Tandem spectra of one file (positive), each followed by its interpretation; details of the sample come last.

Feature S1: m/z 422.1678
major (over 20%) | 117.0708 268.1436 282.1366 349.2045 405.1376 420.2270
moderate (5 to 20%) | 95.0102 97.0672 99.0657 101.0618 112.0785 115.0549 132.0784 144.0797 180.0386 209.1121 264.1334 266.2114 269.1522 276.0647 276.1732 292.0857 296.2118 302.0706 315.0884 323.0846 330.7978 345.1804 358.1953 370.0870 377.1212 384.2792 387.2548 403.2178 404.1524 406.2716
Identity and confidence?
Mass differences fit NH3 to 405.1376, H2O to 404.1524. Retention time: 12.3 min.

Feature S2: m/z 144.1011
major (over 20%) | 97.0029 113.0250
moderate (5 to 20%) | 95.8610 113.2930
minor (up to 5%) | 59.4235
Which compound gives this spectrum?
Ion formula probably C7H14NO2+. Some main peaks are unassigned, so the spectrum may be mixed. Retention time: 11.8 min.

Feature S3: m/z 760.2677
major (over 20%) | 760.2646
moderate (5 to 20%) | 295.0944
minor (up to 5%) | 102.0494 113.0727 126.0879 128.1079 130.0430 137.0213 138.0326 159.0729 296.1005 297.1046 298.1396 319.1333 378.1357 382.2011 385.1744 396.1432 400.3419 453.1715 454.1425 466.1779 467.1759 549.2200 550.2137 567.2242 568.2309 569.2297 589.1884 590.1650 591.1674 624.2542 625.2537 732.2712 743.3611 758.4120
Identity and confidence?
Mass differences fit CO to 732.2712. By mass alone: 128.1079 C7H14NO+. Retention time: 12.2 min.

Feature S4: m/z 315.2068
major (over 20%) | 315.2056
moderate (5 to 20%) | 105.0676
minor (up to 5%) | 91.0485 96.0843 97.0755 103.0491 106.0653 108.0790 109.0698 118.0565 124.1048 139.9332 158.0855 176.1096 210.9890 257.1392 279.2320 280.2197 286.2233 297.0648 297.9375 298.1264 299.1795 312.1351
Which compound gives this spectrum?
Candidate ion formulas, none certain: C19H27N2O2+ (41% of fragment height). Retention time: 11.7 min.

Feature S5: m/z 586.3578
major (over 20%) | 335.2434 [C17H35O6+] 353.2446 371.2553 389.2667 [C24H37O4+]
moderate (5 to 20%) | 105.0679 [C8H9+] 128.0407 137.0419 [C4H9O5+] 168.1139 265.0717 296.1461 [C15H22NO5+] 297.0894 [C21H13O2+] 299.1280 [C18H19O4+] 303.2042 304.0753 305.1251 307.0393 316.1572 [C11H26NO9+] 326.1022 336.2246 337.2354 [C20H33O4+] 354.2458 372.2582 382.1128 390.2862 [C20H40NO6+] 390.3956 391.2558 405.8052 407.2761 [C24H39O5+] 438.1319 507.2928 [C28H43O8+ (C2H9NO2 lost)] 507.5811 551.2189 568.3961 583.3078 584.1846 584.3220
What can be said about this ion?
Ion formula probably C30H52NO10+. (p = 0.59). Retention time: 12.8 min.

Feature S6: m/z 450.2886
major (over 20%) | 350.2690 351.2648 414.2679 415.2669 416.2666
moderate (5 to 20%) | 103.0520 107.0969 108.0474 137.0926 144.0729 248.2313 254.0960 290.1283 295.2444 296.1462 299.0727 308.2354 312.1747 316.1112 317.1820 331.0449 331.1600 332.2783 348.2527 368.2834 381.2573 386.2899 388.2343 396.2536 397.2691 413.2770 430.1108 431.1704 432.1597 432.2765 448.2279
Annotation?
Mass differences fit 2 H2O to 414.2679, 3 H2O to 396.2536. Retention time: 12.7 min.

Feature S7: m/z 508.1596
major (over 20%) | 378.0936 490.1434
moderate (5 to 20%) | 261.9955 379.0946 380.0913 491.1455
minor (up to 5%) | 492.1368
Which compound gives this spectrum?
Candidate ion formulas, none certain: C22H26N3O11+ (97% of fragment height). Mass differences fit H2O to 490.1434. Retention time: 11.1 min.

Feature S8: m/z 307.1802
major (over 20%) | 115.0546 [C9H7+] 117.0667 144.0799 [C10H10N+] 307.1823 [precursor]
moderate (5 to 20%) | 91.0504 103.0513 105.0725 116.0507 [C8H6N+] 118.0689 119.0795 128.0526 130.0641 [C9H8N+] 143.0678 145.0818 155.0576
minor (up to 5%) | 95.0769 104.0540 129.0709 [C10H9+] 132.0897 146.0774 176.1052 288.1385 289.1554 291.1515
Which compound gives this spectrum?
Ion formula probably C20H23N2O+. (p = 0.67). Retention time: 10.8 min.

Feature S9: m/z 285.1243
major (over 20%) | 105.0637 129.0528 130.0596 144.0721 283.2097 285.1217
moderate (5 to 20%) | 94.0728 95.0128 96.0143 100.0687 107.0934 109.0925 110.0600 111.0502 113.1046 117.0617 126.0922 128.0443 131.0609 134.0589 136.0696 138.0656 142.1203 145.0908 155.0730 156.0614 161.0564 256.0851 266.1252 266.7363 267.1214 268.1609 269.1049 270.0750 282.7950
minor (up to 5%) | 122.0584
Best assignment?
Mass differences fit C6H8O6 to 109.0925. By mass alone: 105.0637 C3H9N2O2+. Retention time: 11.2 min.

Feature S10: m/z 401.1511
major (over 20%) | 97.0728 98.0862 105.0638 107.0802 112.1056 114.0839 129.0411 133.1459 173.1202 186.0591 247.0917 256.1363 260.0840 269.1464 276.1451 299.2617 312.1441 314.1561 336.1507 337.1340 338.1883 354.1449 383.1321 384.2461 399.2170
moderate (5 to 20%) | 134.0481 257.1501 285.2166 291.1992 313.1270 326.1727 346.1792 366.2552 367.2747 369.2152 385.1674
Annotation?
Mass differences fit CH2O2 + H2O to 337.1340. By mass alone: 133.1459 C5H17N4+, 105.0638 C3H9N2O2+. Retention time: 12.0 min.

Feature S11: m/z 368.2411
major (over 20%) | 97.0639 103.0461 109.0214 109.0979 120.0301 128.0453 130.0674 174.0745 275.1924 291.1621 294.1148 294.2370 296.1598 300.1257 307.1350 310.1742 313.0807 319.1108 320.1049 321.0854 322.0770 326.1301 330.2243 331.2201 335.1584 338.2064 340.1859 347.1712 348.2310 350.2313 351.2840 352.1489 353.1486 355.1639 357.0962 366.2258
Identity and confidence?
Mass differences fit H2O to 350.2313, HF to 348.2310, C2H2O3 to 294.2370. Retention time: 12.4 min.

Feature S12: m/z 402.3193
major (over 20%) | 384.3084 [C22H42NO4+ (H2O lost)] 385.3115
moderate (5 to 20%) | 366.3004 [C22H40NO3+ (2 H2O lost)] 402.3224 [precursor]
minor (up to 5%) | 382.2929
Best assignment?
Ion formula probably C22H44NO5+. (p = 0.57). Retention time: 12.4 min.

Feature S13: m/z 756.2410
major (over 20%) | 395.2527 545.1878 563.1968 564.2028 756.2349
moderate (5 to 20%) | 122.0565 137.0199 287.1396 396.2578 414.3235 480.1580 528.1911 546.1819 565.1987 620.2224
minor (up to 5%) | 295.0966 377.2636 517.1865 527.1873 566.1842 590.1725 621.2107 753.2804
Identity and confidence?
Not annotated. Retention time: 10.9 min.

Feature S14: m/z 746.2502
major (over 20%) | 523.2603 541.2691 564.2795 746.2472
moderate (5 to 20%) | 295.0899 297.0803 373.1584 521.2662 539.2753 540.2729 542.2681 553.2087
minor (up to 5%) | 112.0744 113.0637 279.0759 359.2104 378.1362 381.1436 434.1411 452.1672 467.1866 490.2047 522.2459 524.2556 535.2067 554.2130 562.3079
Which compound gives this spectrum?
Candidate ion formulas, none certain: C32H44NO19+ (94% of fragment height). Retention time: 11.4 min.

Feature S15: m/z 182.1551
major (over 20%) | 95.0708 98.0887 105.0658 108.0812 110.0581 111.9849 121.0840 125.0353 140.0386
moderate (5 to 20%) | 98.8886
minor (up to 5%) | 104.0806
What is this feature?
By mass alone: 108.0812 C7H10N+. Retention time: 11.3 min.

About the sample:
Organism: Bacillus
MS platform: micrOTOF-Q II
Preparation in this study: Cultures in A1 liquid medium extracted with ethyl acetate; reverse phase C18 LC-MS on micrOTOF-Q II, electrospray positive mode.
Run details: setting: marine, Antarctica; extract: ethyl acetate; method: C18 reverse phase, ESI positive, micrOTOF-Q II; material: bacterial culture extract; insecticidal activity class: C; medium: A1 liquid medium
Title: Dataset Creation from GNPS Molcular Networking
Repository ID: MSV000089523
